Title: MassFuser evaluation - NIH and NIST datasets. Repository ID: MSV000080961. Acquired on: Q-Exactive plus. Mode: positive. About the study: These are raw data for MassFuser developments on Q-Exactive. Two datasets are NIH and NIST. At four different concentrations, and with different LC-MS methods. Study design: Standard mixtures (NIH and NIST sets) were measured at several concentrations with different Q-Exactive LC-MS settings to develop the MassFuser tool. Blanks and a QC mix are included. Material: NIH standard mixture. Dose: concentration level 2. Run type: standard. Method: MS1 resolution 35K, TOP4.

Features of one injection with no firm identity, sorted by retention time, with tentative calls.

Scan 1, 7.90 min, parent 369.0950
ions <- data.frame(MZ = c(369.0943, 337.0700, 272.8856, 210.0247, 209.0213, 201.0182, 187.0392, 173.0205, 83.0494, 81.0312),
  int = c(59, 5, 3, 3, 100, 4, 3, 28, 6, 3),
  annotation = c("C18H18NaO7+ precursor", NA, NA, NA, "C11H6NaO3+ loss of C7H12O4", NA, NA, "C8H6NaO3+ loss of C10H12O4", "C5H7O+", NA))
Annotation?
C18H18NaO7+; most likely C18H18O7 as [M+Na]+. No structure assigned.

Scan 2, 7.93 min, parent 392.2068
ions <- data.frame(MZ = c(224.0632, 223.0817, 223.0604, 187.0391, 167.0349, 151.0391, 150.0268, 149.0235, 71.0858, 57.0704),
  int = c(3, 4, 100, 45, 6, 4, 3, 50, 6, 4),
  annotation = c(NA, NA, "C11H11O5+ loss of C10H19NO", "C11H7O3+", "C8H7O4+", "C8H7O3+", NA, "C8H5O3+", "C5H11+", "C4H9+"))
Which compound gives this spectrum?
Best ion formula, uncertain: C21H30NO6+. This spectrum alone may not be enough to confirm it.

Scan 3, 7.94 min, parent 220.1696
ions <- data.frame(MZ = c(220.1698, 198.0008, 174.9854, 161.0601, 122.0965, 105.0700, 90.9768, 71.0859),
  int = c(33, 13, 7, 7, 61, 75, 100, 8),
  annotation = c("C14H22NO+ precursor", NA, NA, NA, "C8H12N+ loss of C6H10O", "C8H9+ loss of C6H13NO", NA, "C5H11+ loss of C9H11NO"))
Best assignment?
C14H22NO+; most likely C14H21NO as [M+H]+. No structure assigned.
Candidates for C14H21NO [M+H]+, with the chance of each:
- 31% Phenylethylamide 219.2, CCCCCC(=O)NCCc1ccccc1
- 69% not listed

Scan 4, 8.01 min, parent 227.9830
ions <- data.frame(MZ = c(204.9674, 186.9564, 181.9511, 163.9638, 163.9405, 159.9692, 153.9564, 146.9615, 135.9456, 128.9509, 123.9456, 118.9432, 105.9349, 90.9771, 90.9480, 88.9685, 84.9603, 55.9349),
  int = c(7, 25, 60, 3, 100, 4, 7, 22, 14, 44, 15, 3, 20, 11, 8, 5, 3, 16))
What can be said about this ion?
Likely inorganic or metal-containing ion.

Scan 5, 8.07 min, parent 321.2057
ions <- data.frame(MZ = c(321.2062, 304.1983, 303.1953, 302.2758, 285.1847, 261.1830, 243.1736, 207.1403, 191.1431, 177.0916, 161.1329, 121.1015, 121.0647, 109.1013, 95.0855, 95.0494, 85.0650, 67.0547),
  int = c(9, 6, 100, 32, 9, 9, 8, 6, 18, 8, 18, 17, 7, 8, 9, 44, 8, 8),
  annotation = c("C19H29O4+ precursor", NA, "C19H27O3+ loss of H2O", NA, "C19H25O2+ loss of 2 H2O", NA, "C17H23O+ loss of C2H6O3", NA, "C13H19O+ loss of C6H10O3", "C11H13O2+ loss of C8H16O2", "C12H17+ loss of C7H12O4", "C9H13+", "C8H9O+", "C8H13+", "C7H11+", "C6H7O+", "C5H9O+", "C5H7+"))
Which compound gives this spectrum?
C19H29O4+; most likely C19H28O4 as [M+H]+. No structure assigned.

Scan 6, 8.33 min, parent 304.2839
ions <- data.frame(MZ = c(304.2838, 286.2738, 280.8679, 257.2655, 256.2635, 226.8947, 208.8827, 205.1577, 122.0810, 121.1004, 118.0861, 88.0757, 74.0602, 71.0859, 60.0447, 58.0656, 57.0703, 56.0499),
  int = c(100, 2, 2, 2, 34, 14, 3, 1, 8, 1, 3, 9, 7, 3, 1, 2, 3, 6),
  annotation = c("C17H38NO3+ precursor", "C17H36NO2+ loss of H2O", NA, NA, "C16H34NO+ loss of CH4O2", NA, NA, NA, "C4H12NO3+ loss of C13H26", NA, "C5H12NO2+ loss of C12H26O", "C4H10NO+", "C3H8NO+", "C5H11+", NA, "C3H8N+", "C4H9+", "C3H6N+"))
Identity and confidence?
[M+H]+ of C17H37NO3; a weak lead is N,N-bis(2-hydroxyethyl)tridecan-1-amine oxide, CCCCCCCCCCCCC[N+]([O-])(CCO)CCO or something close to it. Class: Organonitrogen compounds.
Candidates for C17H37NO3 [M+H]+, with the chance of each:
- 53% N,N-bis(2-hydroxyethyl)tridecan-1-amine oxide, CCCCCCCCCCCCC[N+]([O-])(CCO)CCO
- 47% not listed

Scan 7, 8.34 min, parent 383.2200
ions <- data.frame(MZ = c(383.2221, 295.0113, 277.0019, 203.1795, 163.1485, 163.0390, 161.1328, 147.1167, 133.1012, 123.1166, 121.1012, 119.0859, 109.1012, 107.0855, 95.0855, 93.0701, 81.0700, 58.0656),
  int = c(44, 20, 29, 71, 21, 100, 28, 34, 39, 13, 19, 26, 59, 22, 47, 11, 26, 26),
  annotation = c("C24H31O4+ precursor", NA, NA, "C15H23+ loss of C9H8O4", "C12H19+", "C9H7O3+", "C12H17+", "C11H15+", "C10H13+", "C9H15+", "C9H13+", "C9H11+", "C8H13+", "C8H11+", "C7H11+", "C7H9+", "C6H9+", NA))
What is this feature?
Likely C=C1CCC2C(C)(C)C(O)CCC2(C)C1COc1ccc2ccc(=O)oc2c1 or a close isomer (C24H30O4, [M+H]+). Class: Coumarins and derivatives.
Candidates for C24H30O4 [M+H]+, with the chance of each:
- 29% C=C1CCC2C(C)(C)C(O)CCC2(C)C1COc1ccc2ccc(=O)oc2c1
- 15% Farnesiferol B, C=C1CCC(O)C(C)(C)C1CCC(C)=CCOc1ccc2ccc(=O)oc2c1
- 7% C=C1CC(C)(C)C2CC(O)CCC2(C)C1COc1ccc2ccc(=O)oc2c1
- 4% CC1=CC2C(C)(C)CC(O)CC2(C)CC1COc1ccc2ccc(=O)oc2c1
- 4% CC1=CCC2C(CCC(O)C2(C)C)C1(C)COc1ccc2ccc(=O)oc2c1
- 41% not listed

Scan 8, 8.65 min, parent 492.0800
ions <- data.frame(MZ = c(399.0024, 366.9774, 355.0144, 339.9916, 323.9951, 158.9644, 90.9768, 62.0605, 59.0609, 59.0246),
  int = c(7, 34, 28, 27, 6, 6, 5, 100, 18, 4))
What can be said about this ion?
Low-mass fragments fit 62.0605 C2H8NO+, 59.0609 C2H7N2+.

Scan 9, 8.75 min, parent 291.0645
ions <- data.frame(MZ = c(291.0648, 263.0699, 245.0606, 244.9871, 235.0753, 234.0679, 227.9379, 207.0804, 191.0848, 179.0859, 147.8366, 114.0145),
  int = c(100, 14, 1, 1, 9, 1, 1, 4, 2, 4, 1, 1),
  annotation = c("C18H11O4+ precursor", "C17H11O3+ loss of CO", "C17H9O2+ loss of CH2O2", NA, "C16H11O2+ loss of C2O2", NA, NA, "C15H11O+ loss of C3O3", "C15H11+ loss of C3O4", NA, NA, NA))
Annotation?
C18H11O4+; most likely C18H10O4 as [M+H]+. No structure assigned.
Candidates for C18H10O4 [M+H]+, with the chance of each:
- 26% 8-(2-oxochromen-8-yl)chromen-2-one, O=c1ccc2cccc(-c3cccc4ccc(=O)oc34)c2o1
- 7% Lachnanthopyrone, O=C1C(O)=Cc2coc(=O)c3ccc(-c4ccccc4)c1c23
- 5% 7-oxo-3-phenylfuro[3,2-g]chromene-5-carbaldehyde, O=Cc1cc(=O)oc2cc3occ(-c4ccccc4)c3cc12
- 62% not listed

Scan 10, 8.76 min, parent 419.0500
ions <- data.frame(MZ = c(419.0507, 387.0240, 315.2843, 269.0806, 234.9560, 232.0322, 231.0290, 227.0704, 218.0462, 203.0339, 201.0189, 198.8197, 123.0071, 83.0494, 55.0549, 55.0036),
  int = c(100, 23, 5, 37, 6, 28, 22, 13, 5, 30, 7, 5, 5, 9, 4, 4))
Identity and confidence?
Neutral losses: CH4O to 387.0240. Low-mass fragments fit 83.0494 C5H7O+, 55.0549 C4H7+.

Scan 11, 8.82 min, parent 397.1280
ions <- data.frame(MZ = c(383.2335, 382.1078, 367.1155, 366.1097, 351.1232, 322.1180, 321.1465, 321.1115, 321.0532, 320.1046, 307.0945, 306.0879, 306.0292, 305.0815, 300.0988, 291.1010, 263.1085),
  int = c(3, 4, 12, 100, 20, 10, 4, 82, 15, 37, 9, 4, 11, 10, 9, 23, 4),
  annotation = c(NA, NA, NA, "C21H18O6+•", "C21H19O5+ loss of CH2O2", NA, NA, "C20H17O4+ loss of C2H4O3", NA, "C20H16O4+•", NA, NA, NA, "C19H13O4+ loss of C3H8O3", NA, "C19H15O3+ loss of C3H6O4", NA))
Identity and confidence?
C22H21O7+; most likely C22H20O7 as [M+H]+. No structure assigned. Class: Lignan lactones.
Candidates, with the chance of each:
- 13% COc1cc2c(c(OC)c1OC)-c1cc3c(cc1C=C1COC(=O)C1C2)OCO3 as [M+H]+ (in silico)
- 7% COc1cc2c(c(OC)c1OC)-c1cc3c(cc1C(O)C1COC(=O)C1C2)OCO3 as [M+H-H2O]+
- 7% COc1cc2c(c(OC)c1OC)-c1cc3c(cc1C1C4COC(=O)C4C21)OCO3 as [M+H]+
- 4% COc1cc2c(c(OC)c1OC)-c1cc3c(cc1C=C1C(=O)OCC1C2)OCO3 as [M+H]+ (in silico)
- 69% not listed

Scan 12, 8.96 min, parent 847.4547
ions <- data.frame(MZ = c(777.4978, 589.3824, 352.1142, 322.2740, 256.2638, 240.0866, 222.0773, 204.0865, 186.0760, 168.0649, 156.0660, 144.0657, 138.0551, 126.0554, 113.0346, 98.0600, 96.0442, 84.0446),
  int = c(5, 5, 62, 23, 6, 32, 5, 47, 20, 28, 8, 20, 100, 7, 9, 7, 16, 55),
  annotation = c(NA, NA, "C15H18N3O7+", "C20H36NO2+", "C16H34NO+", "C11H14NO5+", NA, "C8H14NO5+", "C8H12NO4+", "C8H10NO3+", "C7H10NO3+", "C6H10NO3+", "C7H8NO2+", "C6H8NO2+", "C4H5N2O2+", "C5H8NO+", "C5H6NO+", "C4H6NO+"))
What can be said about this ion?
Best ion formula, uncertain: C39H67N4O16+.

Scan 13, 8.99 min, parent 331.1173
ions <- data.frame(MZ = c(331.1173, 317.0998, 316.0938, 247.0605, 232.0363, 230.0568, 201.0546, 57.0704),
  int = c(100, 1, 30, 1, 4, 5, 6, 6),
  annotation = c("C18H19O6+ precursor", NA, "C17H16O6+•", NA, "C12H8O5+•", "C13H10O4+•", "C12H9O3+ loss of C6H10O3", "C4H9+"))
What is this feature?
[M+H]+ of C18H18O6; a weak lead is CCC(C)C(=O)OCc1cc(=O)c2c(OC)c3ccoc3cc2o1 or something close to it. Class: Benzopyrans.
Candidates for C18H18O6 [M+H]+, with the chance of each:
- 41% CCC(C)C(=O)OCc1cc(=O)c2c(OC)c3ccoc3cc2o1
- 8% COc1c2ccoc2cc2oc(COC(=O)CC(C)C)cc(=O)c12 (in silico)
- 51% not listed

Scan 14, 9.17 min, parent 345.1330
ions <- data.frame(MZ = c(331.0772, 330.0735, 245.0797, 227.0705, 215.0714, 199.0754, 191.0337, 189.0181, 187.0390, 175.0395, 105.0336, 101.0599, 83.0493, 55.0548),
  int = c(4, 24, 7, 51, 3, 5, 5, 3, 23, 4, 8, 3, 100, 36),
  annotation = c(NA, NA, NA, "C14H11O3+ loss of C5H10O3", NA, "C13H11O2+ loss of C6H10O4", "C10H7O4+ loss of C9H14O2", NA, "C11H7O3+ loss of C8H14O3", NA, "C7H5O+", NA, "C5H7O+", "C4H7+"))
What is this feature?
[M+H]+ of C19H20O6; a weak lead is Lasepitin, CC=C(C)C(=O)OC1c2c(ccc3ccc(=O)oc23)OC(C)(C)C1O or something close to it. Class: Coumarins and derivatives.
Candidates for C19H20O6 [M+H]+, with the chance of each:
- 24% Isolaserpitin, CC=C(C)C(=O)OC1C(O)c2c(ccc3ccc(=O)oc23)OC1(C)C
- 6% Lasepitin, CC=C(C)C(=O)OC1c2c(ccc3ccc(=O)oc23)OC(C)(C)C1O
- 6% CC=C(C)C(=O)OC1c2c(ccc3ccc(=O)oc23)OC1C(C)(C)O
- 4% CC(C)=CC(=O)OC1C(O)c2c(ccc3ccc(=O)oc23)OC1(C)C
- 60% not listed

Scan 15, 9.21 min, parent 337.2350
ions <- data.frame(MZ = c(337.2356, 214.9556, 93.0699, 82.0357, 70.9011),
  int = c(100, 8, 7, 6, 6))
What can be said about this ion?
Ion formula C18H34NaO4+; adduct and structure open. This ion alone may not settle the call.

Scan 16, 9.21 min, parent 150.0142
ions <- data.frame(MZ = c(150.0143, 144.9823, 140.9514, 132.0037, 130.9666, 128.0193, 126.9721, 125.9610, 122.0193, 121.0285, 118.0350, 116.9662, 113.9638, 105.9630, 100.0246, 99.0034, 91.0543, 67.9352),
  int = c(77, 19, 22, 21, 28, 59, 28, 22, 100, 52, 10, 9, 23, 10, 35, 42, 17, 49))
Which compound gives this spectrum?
Neutral losses: H2O to 132.0037, CO to 122.0193.

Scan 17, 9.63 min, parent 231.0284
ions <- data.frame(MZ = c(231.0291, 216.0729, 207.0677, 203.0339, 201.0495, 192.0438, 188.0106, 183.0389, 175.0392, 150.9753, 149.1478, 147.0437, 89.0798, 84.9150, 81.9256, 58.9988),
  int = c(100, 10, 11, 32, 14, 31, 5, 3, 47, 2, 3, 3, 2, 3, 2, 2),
  annotation = c("C12H7O5+ precursor", NA, NA, "C11H7O4+ loss of CO", NA, NA, NA, NA, "C10H7O3+ loss of C2O2", NA, NA, "C9H7O2+ loss of C3O3", NA, NA, NA, NA))
What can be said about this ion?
Best ion formula, uncertain: C12H7O5+. This spectrum alone may not be enough to confirm it.

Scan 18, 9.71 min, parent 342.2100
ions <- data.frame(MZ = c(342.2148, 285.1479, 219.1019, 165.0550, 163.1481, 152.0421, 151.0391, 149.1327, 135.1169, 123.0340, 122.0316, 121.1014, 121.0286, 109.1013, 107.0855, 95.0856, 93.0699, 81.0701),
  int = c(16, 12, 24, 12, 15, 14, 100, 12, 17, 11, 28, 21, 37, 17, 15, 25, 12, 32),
  annotation = c(NA, NA, NA, "C9H9O3+ loss of C9H23NS", "C12H19+ loss of C6H13NO3S", NA, "C8H7O3+ loss of C10H25NS", "C11H17+ loss of C7H15NO3S", "C10H15+", NA, NA, "C9H13+", "C7H5O2+", "C8H13+", "C8H11+", "C7H11+", "C7H9+", "C6H9+"))
What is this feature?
Best ion formula, uncertain: C18H32NO3S+.

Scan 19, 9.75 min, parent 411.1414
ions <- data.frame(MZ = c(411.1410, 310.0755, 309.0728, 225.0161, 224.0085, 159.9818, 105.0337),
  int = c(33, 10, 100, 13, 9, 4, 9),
  annotation = c("C21H24NaO7+ precursor", NA, "C16H14NaO5+ loss of C5H10O2", "C11H6NaO4+ loss of C10H18O3", NA, NA, "C7H5O+"))
What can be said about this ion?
[M+Na]+ of C21H24O7; a weak lead is Heraclenol 2'-(3-methylbutanoate), CC(C)CC(=O)OC(COc1c2occc2cc2ccc(=O)oc12)C(C)(C)O or something close to it. Class: Coumarins and derivatives.
Candidates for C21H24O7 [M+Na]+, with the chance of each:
- 10% Heraclenol 2'-(3-methylbutanoate), CC(C)CC(=O)OC(COc1c2occc2cc2ccc(=O)oc12)C(C)(C)O
- 90% not listed

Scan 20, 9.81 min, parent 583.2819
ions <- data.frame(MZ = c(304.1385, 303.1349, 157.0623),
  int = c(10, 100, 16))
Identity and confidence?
Candidate ion formulas, none certain: C33H44O7P+ (score 0.20, explains 82%).

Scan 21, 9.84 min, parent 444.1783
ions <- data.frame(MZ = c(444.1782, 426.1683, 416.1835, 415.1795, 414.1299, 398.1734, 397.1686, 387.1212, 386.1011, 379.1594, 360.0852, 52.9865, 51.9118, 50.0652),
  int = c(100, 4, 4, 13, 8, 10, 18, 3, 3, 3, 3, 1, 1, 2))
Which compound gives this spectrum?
Ion formula C25H27NNaO5+; adduct and structure open. This ion alone may not settle the call.

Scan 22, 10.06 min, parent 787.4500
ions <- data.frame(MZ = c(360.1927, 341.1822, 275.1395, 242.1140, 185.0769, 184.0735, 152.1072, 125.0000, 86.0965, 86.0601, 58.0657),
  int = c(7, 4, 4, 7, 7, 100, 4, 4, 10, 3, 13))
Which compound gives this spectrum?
Low-mass fragments fit 86.0965 C5H12N+, 58.0657 C3H8N+.

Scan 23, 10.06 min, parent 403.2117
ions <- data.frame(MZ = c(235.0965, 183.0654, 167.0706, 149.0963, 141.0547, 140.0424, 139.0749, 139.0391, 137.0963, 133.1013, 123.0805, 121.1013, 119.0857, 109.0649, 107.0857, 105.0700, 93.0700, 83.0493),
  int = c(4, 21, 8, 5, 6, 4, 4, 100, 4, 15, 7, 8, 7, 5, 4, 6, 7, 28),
  annotation = c("C13H15O4+ loss of C10H16O2", "C9H11O4+", "C9H11O3+", "C10H13O+", "C7H9O3+", NA, NA, "C7H7O3+", NA, "C10H13+", "C8H11O+", "C9H13+", "C9H11+", "C7H9O+", NA, "C8H9+", "C7H9+", "C5H7O+"))
Identity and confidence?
C23H31O6+; most likely C23H30O6 as [M+H]+. No structure assigned. Class: Pyrans.
Candidates, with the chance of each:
- 18% COc1cc(=O)oc(C2(C)OC2C(C)=CC(C)=CC2(C)OC(C)C3(C)OC23)c1C as [M+H]+
- 5% COc1cc(=O)oc(C(C)=CC(C)(O)C(O)C(C)=CC2(C)OC(C)C3(C)OC23)c1C as [M+H-H2O]+
- 5% COc1cc(=O)oc(C(C)(O)C(O)C(C)=CC(C)=CC2(C)OC(C)C3(C)OC23)c1C as [M+H-H2O]+
- 72% not listed

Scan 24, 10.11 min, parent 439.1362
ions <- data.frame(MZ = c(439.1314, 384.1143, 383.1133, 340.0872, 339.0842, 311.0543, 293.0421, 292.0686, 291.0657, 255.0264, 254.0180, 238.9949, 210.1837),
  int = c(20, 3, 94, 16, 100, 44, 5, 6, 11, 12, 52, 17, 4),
  annotation = c("C22H24NaO8+ precursor", NA, "C21H19O7+ loss of CH5NaO", NA, "C17H16NaO6+ loss of C5H8O2", "C17H11O6+ loss of C5H13NaO2", "C15H10NaO5+ loss of C7H14O3", NA, NA, "C12H8NaO5+ loss of C10H16O3", "C12H7NaO5+•", NA, NA))
What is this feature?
C22H24NaO8+; most likely C22H24O8 as [M+Na]+. No structure assigned. This ion alone may not settle the call.

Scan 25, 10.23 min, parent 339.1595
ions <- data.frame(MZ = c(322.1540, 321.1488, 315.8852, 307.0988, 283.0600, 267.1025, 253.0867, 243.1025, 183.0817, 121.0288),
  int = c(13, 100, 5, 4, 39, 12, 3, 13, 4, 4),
  annotation = c(NA, "C21H21O3+ loss of H2O", NA, NA, NA, "C17H15O3+ loss of C4H8O", NA, "C15H15O3+ loss of C6H8O", NA, NA))
What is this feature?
C21H23O4+; most likely C21H22O4 as [M+H]+. No structure assigned.
Candidates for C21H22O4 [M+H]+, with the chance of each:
- 7% 3-hydroxy-5-methoxy-6-prenylstilbene-2-carboxylic acid, COc1cc(O)c(C(=O)O)c(C=Cc2ccccc2)c1CC=C(C)C
- 7% C=C(C)C1Cc2c(OC)cc(CCc3ccccc3)c(C(=O)O)c2O1 (in silico)
- 3% COc1cc(CCc2ccccc2)c(C(=O)O)c2c1CC=C(C)CO2 (in silico)
- 83% not listed
